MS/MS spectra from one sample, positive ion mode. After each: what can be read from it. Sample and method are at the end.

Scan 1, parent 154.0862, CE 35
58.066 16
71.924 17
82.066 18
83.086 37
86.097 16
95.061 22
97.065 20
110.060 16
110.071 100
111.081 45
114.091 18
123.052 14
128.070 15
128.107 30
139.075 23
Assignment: Tentative composition C8H12NO2+. Confidence 0.82. The spectrum may be mixed. Retention 176 s.
Annotated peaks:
  128.070 C6H10NO2+
  111.081 C7H11O+
  110.060 C6H8NO+
  97.065 C6H9O+
  83.086 C6H11+
  82.066 C5H8N+
  58.066 C3H8N+

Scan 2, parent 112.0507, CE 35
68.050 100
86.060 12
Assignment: The ion is C4H6N3O+. A better scan would help confirm this. Retention 211 s.

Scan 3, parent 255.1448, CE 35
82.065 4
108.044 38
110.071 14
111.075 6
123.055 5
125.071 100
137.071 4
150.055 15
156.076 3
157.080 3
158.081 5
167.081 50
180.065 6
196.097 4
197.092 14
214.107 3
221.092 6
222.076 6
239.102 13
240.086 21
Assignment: Tentative composition C11H19N4O3+. Confidence 0.52. Retention 237 s.
Annotated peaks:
  197.092 C9H13N2O3+
  196.097 C10H14NO3+
  180.065 C9H10NO3+
  167.081 C8H11N2O2+
  158.081 C7H12NO3+
  150.055 C8H8NO2+
  137.071 C7H9N2O+
  125.071 C6H9N2O+
  123.055 C6H7N2O+
  110.071 C5H8N3+
  108.044 C6H6NO+
  82.065 C5H8N+

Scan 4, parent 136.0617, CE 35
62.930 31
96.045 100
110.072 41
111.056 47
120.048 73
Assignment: Tentative composition C5H6N5+. Much of the strong signal is not assigned to this ion. Retention 240 s.

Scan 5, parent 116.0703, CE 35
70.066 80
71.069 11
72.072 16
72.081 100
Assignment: [M+H]+ of C5H9NO2; best candidate, uncertain: Proline, O=C(O)C1CCCN1. Confidence 0.61. Retention 373 s.
Chance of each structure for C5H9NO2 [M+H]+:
  Proline, O=C(O)C1CCCN1: 0.61
  2-imino-3-methylbutanoic acid, CC(C)C(=N)C(=O)O: 0.05
  2-iminopentanoic acid, CCCC(=N)C(=O)O: 0.04
  not listed: 0.30
Annotated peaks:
  72.081 C4H10N+
  70.066 C4H8N+

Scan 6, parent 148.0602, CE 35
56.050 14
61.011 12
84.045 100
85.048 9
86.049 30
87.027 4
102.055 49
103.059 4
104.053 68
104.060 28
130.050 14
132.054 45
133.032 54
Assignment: [M+H]+ of C5H9NO4, probably glutamic acid, NC(CCC(=O)O)C(=O)O. Much of the strong signal is not assigned to this ion. Retention 518 s.

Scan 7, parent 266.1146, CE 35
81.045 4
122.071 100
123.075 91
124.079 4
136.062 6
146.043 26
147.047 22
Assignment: [M]+ of C12H17N4OS, probably Thiamine, Cc1ncc(C[n+]2csc(CCO)c2C)c(N)n1. The selected precursor is its M+1 isotope peak. Confidence 0.76. Retention 529 s.

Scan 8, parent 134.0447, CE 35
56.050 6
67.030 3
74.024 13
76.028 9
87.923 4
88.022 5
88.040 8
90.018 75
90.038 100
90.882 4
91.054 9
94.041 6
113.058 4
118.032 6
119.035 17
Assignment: The ion is C4H8NO4+. Retention 553 s.

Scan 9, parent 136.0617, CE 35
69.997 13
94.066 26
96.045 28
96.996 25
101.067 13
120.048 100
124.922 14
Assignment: Tentative composition C5H6N5+. A better scan would help confirm this. Much of the strong signal is not assigned to this ion. Retention 647 s.

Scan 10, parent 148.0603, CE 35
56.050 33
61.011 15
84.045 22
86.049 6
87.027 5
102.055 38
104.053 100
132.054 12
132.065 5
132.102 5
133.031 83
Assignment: Likely formula C5H9NO4 ([M+H]+, ion C5H10NO4+). Much of the strong signal is not assigned to this ion. Retention 678 s.

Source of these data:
Species: Saccharomyces cerevisiae
MS platform: Thermo Q Exactive Orbitrap
Material: yeast cells
Genotype: wild type
Medium: yeast Synthetic Complete Medium
Extract: 80% methanol
Title: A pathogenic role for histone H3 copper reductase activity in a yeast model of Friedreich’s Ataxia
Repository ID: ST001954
